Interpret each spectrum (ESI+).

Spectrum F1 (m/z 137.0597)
54.9474   2%, 55.9459   2%, 67.0545   8% (C5H7+), 70.9419   8%, 79.0546   5% (C6H7+), 81.0700   24% (C6H9+), 91.0543   3% (C7H7+), 93.0701   2% (C7H9+), 95.0856   15%, 109.0648   19% (C7H9O+), 109.0761   3%, 109.1014   2%, 111.9684   6%, 137.0597   100% (precursor)
Call: Ion formula C8H9O2+; adduct and structure open. A better scan would help confirm this. Estimated probability 0.98. Elutes at 358 s.

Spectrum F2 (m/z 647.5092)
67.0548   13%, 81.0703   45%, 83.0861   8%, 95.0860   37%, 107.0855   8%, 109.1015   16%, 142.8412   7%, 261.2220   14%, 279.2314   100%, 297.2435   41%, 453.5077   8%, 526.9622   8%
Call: Formula candidates: C36H71O9+ 0.82. If right, neutral C36H70O9, [M+H]+. If C36H71O9+: fragments: 297.2435 C18H33O3+, 279.2314 C18H31O2+, 261.2220 C18H29O+, 109.1015 C8H13+, 107.0855 C8H11+, 95.0860 C7H11+, 83.0861 C6H11+, 81.0703 C6H9+, 67.0548 C5H7+. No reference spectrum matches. Elutes at 353 s.

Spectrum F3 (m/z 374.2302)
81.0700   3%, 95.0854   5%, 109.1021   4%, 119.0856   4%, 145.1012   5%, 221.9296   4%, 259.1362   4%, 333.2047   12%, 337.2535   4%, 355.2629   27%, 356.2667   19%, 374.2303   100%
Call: Ion formula probably C20H33NNaO4+. A better scan would help confirm this. Elutes at 354 s.

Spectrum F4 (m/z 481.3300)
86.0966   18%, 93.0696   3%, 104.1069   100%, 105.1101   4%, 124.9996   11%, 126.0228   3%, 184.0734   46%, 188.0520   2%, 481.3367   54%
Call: Fragments with one fitting formula: 104.1069 C5H14NO+, 86.0966 C5H12N+. Commonly read as 104.1069 (choline), though other structures fit. Formula: undetermined. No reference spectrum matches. Elutes at 358 s.

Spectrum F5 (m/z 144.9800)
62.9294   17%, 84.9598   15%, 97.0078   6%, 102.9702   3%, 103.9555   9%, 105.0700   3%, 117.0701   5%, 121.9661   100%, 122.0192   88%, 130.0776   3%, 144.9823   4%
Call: Reads as inorganic or metal-containing ion. Estimated probability 0.80. Elutes at 360 s.

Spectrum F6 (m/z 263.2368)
67.0547   21% (C5H7+), 69.0702   23% (C5H9+), 81.0700   55% (C6H9+), 83.0857   22% (C6H11+), 93.0699   22% (C7H9+), 95.0855   65% (C7H11+), 107.0856   25% (C8H11+), 109.1013   36% (C8H13+), 119.0854   26% (C9H11+), 133.1013   32% (C10H13+), 147.1163   25% (C11H15+), 161.1324   20% (C12H17+), 245.2260   56% (C18H29+), 263.2370   100% (precursor)
Call: Ion formula C18H31O+; adduct and structure open. Likely class: Fatty Acyls. Estimated probability 1.00. Elutes at 358 s.

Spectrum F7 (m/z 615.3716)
115.0366   6% (C3H8NaO3+), 149.0961   2%, 277.0891   82% (C9H18NaO8+), 278.0935   2%, 453.3178   2%, 523.3229   27% (C27H48NaO8+), 524.3259   2%, 615.3710   100% (precursor)
Call: Ion formula probably C30H56NaO11+. Estimated probability 0.50. Elutes at 360 s.

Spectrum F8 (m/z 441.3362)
81.0698   34% (C6H9+), 95.0854   52% (C7H11+), 98.9843   43%, 107.0853   37% (C8H11+), 109.1012   44% (C8H13+), 121.1010   37% (C9H13+), 123.1165   35% (C9H15+), 135.1167   37% (C10H15+), 147.1167   38% (C11H15+), 149.0961   61% (C10H13O+), 155.0104   100%, 175.1482   39% (C13H19+), 187.1479   31% (C14H19+), 441.3370   63% (precursor)
Call: Ion formula C29H45O3+; adduct and structure open. A better scan would help confirm this. Estimated probability 0.97. Elutes at 358 s.
Candidates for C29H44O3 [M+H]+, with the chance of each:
Akebonic Acid, C=C1CCC2(C(=O)O)CCC3(C)C(=CCC4C5(C)CCC(O)C(C)(C)C5CCC43C)C2C1 11%
not listed 89%

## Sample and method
Sample origin: Mus musculus
Acquired on: Q Exactive
Latitude and longitude as deposited: 42.06 N, 87.67 W
Extract: methanol-water (1:1)
Time: surgery
Method: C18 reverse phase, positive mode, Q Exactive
Strain: C57BL/6N
Treatment: MV
Material: stool
Sleep: ad libitum
Title: ONR Primary - Stool
Keywords: sleep, GNPS, ONR, Stool, Metabolomics
